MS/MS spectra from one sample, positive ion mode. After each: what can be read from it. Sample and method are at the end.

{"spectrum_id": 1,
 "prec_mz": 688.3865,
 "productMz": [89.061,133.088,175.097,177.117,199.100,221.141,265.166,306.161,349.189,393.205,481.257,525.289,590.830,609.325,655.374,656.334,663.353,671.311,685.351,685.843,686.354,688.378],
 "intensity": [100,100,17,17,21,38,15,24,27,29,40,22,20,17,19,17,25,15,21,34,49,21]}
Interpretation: No annotation. Retention time: 306 s.

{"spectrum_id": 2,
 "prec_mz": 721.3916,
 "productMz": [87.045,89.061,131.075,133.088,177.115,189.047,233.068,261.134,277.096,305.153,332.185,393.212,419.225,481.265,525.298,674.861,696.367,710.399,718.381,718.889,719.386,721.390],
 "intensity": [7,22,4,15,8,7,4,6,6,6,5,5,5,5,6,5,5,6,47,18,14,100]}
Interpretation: No annotation. Retention time: 307 s.

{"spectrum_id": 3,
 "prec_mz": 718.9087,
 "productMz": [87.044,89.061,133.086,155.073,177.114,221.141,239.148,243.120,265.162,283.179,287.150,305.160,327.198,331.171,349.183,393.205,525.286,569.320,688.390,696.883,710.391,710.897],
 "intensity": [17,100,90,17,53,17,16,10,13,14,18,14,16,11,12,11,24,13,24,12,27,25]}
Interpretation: Not annotated. Retention time: 308 s.

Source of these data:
Organism or sample type: Mus musculus
Acquired on: maXis 4G
Study design: Plasma from portal vein and peripheral blood of germ-free and specific-pathogen-free mice was profiled to see how the gut microbiota shapes circulating metabolites such as bile acids. Each sample was run undiluted and at 10x dilution.
Preparation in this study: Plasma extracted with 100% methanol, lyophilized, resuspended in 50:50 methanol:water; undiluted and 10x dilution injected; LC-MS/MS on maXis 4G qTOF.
Setting: germ-free
Material: peripheral blood plasma
Dose: 10x dilution
Extract: methanol
Study: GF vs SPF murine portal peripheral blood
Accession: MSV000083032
